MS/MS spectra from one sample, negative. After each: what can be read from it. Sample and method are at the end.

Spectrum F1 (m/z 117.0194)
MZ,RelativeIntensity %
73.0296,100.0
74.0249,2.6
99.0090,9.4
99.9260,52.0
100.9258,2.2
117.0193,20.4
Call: Likely Succinic acid, O=C(O)CCC(=O)O (C4H6O4, [M-H]-). (p = 0.75). Retention 343 s. CE 57.
Peaks:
- 73.0296: C3H5O2- (loss of CO2)
- 99.0090: C4H3O3- (loss of H2O)
- 117.0193: C4H5O4- precursor
Structure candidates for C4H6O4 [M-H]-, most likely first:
- Succinic acid, O=C(O)CCC(=O)O (0.75)
- not listed (0.25)

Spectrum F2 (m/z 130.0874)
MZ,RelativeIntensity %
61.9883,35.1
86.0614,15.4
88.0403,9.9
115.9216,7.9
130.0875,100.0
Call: The ion is C6H12NO2-. The spectrum may be mixed. Retention 344 s. CE 57.

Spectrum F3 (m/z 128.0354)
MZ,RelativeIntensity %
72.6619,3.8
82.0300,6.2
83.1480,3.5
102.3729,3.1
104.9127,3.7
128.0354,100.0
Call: The ion is C5H6NO3-. A better scan would help confirm this. Retention 344 s. CE 57.

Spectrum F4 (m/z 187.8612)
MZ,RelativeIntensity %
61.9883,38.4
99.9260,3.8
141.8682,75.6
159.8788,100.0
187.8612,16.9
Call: Reads as inorganic or metal-containing ion. (p = 0.80). Retention 345 s. CE 57.

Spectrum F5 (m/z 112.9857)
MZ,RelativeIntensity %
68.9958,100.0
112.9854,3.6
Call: Likely Trifluoroacetic acid, O=C(O)C(F)(F)F (C2HF3O2, [M-H]-). (p = 0.72). Retention 347 s. CE 57.
Peaks:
- 68.9958: CF3- (loss of CO2)
- 112.9854: C2F3O2- precursor
Structure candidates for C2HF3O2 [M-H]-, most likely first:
- Trifluoroacetic acid, O=C(O)C(F)(F)F (0.72)
- not listed (0.28)

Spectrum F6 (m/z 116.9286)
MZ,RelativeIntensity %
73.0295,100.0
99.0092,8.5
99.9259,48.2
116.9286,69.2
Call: Formula: undetermined. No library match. The spectrum may be mixed. Retention 350 s. CE 57.

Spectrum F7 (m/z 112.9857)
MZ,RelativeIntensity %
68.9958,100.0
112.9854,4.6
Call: Likely Trifluoroacetic acid, O=C(O)C(F)(F)F (C2HF3O2, [M-H]-). A better scan would help confirm this. (p = 0.70). Retention 352 s. CE 57.
Peaks:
- 68.9958: CF3- (loss of CO2)
- 112.9854: C2F3O2- precursor
Structure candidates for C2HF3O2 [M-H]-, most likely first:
- Trifluoroacetic acid, O=C(O)C(F)(F)F (0.70)
- not listed (0.30)

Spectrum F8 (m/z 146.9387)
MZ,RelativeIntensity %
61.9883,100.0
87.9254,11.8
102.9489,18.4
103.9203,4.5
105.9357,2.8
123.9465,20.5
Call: Reads as inorganic or metal-containing ion. (p = 0.80) The spectrum may be mixed. Retention 354 s. CE 57.

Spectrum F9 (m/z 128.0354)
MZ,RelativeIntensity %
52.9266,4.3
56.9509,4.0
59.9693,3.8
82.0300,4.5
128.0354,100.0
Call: The ion is C5H6NO3-. Retention 354 s. CE 57.

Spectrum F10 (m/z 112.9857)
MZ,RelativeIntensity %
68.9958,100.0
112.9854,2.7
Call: Likely Trifluoroacetic acid, O=C(O)C(F)(F)F (C2HF3O2, [M-H]-). A better scan would help confirm this. (p = 0.72). Retention 357 s. CE 57.
Peaks:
- 68.9958: CF3- (loss of CO2)
- 112.9854: C2F3O2- precursor
Structure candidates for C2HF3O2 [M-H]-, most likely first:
- Trifluoroacetic acid, O=C(O)C(F)(F)F (0.72)
- not listed (0.28)

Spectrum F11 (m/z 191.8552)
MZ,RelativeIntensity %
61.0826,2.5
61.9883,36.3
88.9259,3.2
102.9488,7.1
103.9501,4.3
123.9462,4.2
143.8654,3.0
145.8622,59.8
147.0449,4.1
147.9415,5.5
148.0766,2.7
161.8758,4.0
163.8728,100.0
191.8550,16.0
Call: Reads as inorganic or metal-containing ion. (p = 0.80). Retention 357 s. CE 57.

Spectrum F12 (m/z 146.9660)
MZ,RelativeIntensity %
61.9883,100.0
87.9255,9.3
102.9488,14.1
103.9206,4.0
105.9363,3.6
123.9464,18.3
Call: Reads as inorganic or metal-containing ion. A better scan would help confirm this. (p = 0.78). Retention 358 s. CE 57.

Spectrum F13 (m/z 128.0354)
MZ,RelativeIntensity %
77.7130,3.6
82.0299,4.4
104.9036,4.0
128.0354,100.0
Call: The ion is C5H6NO3-. A better scan would help confirm this. Retention 359 s. CE 57.

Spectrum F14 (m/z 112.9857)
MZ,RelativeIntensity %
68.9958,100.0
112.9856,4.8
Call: Likely Trifluoroacetic acid, O=C(O)C(F)(F)F (C2HF3O2, [M-H]-). A better scan would help confirm this. (p = 0.76). Retention 362 s. CE 57.
Peaks:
- 68.9958: CF3- (loss of CO2)
- 112.9856: C2F3O2- precursor
Structure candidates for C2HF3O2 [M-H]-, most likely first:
- Trifluoroacetic acid, O=C(O)C(F)(F)F (0.76)
- not listed (0.24)

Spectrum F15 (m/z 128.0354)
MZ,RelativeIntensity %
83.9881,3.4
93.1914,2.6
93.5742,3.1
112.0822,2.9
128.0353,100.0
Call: The ion is C5H6NO3-. A better scan would help confirm this. Retention 364 s. CE 57.

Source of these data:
Source given for the study: Eggerthella lenta
Mass spectrometer: Thermo Q Exactive HF hybrid Orbitrap
Sample: chromatography: HILIC; ACQUITY UPLC BEH Amide (150 x 2.1mm,1.7um); material: Bacterial culture supernatant
Title: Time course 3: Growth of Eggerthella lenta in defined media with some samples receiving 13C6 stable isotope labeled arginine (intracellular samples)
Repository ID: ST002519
